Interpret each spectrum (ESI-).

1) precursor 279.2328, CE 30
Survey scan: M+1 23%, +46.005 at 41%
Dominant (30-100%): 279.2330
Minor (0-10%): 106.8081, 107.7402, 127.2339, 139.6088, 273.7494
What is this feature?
Best ion formula, uncertain: C18H31O2-. Another ion of the same compound would help confirm this. Eluted at 6.7 min.

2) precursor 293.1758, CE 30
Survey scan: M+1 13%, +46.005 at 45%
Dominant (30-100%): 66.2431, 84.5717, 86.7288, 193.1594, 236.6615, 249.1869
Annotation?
Ion formula C17H25O4-; adduct and structure open. A better scan would help confirm this. Much of the strong signal is not assigned to this ion. Eluted at 6.7 min.

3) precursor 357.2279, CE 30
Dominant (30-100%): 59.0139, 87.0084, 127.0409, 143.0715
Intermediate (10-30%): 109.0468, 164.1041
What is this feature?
Ion formula C19H33O6-; adduct and structure open. A better scan would help confirm this. Confidence 0.91. The spectrum may be mixed. Eluted at 6.7 min.
Assigned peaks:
- 59.0139 C2H3O2-
- 87.0084 C3H3O3-
- 127.0409 C6H7O3-
- 143.0715 C7H11O3-

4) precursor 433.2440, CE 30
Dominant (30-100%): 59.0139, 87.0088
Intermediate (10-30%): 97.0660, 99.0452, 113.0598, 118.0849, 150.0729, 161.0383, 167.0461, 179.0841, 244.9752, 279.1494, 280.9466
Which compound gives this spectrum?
Best ion formula, uncertain: C21H37O9-. A better scan would help confirm this. The spectrum may be mixed. Eluted at 6.7 min.

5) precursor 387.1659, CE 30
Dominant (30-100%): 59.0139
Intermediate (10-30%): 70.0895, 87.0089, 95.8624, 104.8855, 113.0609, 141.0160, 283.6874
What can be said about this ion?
Ion formula C18H27O9-; adduct and structure open. A better scan would help confirm this. Confidence 0.97. The spectrum may be mixed. Eluted at 6.7 min.
Assigned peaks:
- 59.0139 C2H3O2-
- 87.0089 C3H3O3-
- 113.0609 C6H9O2-

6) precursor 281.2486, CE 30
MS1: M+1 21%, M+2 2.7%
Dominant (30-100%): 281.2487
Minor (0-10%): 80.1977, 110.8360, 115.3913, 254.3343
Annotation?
Ion formula C18H33O2-; adduct and structure open. A better scan would help confirm this. Eluted at 6.7 min.

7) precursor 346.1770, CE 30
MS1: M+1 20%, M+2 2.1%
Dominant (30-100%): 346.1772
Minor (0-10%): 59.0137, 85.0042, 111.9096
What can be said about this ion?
Best ion formula, uncertain: C18H24N3O4-. Confidence 0.85. Eluted at 6.7 min.
Assigned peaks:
- 59.0137 C2H3O2-
- 85.0042 C2HN2O2-
- 346.1772 precursor

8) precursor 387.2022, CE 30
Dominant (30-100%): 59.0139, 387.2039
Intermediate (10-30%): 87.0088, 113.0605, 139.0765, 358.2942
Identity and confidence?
Best ion formula, uncertain: C19H31O8-. Confidence 0.85. The spectrum may be mixed. Eluted at 6.8 min.
Assigned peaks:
- 59.0139 C2H3O2-
- 87.0088 C3H3O3-
- 113.0605 C6H9O2-
- 139.0765 C8H11O2-
- 387.2039 precursor

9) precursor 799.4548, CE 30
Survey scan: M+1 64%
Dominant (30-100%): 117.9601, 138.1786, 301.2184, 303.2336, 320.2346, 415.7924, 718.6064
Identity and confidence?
Best ion formula, uncertain: C45H68O10P-. Eluted at 6.8 min.

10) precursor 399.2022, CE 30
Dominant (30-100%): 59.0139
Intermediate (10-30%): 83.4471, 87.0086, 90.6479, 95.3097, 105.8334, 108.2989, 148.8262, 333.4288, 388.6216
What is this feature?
Ion formula C20H31O8-; adduct and structure open. Much of the strong signal is not assigned to this ion. The spectrum may be mixed. Eluted at 6.8 min.

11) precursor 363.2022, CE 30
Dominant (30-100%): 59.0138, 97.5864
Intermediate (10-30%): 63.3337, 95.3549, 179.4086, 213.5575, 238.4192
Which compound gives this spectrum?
Ion formula C17H31O8-; adduct and structure open. A better scan would help confirm this. Much of the strong signal is not assigned to this ion. The spectrum may be mixed. Eluted at 6.8 min.

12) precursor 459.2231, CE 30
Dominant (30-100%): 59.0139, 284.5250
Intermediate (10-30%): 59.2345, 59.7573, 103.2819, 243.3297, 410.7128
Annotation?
Best ion formula, uncertain: C22H35O10-. A better scan would help confirm this. Much of the strong signal is not assigned to this ion. The spectrum may be mixed. Eluted at 6.8 min.

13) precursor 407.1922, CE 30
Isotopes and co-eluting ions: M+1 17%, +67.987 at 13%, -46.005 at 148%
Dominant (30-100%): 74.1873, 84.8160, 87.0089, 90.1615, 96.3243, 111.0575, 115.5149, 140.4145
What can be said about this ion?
Ion formula C18H31O10-; adduct and structure open. A better scan would help confirm this. Much of the strong signal is not assigned to this ion. Eluted at 6.8 min.

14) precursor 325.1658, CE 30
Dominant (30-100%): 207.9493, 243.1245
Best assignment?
Best ion formula, uncertain: C17H25O6-. Another ion of the same compound would help confirm this. The spectrum may be mixed. Eluted at 6.8 min.

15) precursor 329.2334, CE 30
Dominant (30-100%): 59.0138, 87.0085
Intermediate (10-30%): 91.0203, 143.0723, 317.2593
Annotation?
Best ion formula, uncertain: C18H33O5-. Confidence 0.72. The spectrum may be mixed. Eluted at 6.8 min.
Assigned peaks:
- 59.0138 C2H3O2-
- 87.0085 C3H3O3-
- 143.0723 C7H11O3-

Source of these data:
Organism: Caenorhabditis elegans
Acquired on: Thermo Orbitrap ID-X Tribrid
Sample: genotype: wild type; medium: NGM plates with OP50, 51 mM NaCl; material: whole worms (day 1 adults); method: negative mode lipidomics, C18; time: day 1 adult; sample source: C.Elegans tissue
Study: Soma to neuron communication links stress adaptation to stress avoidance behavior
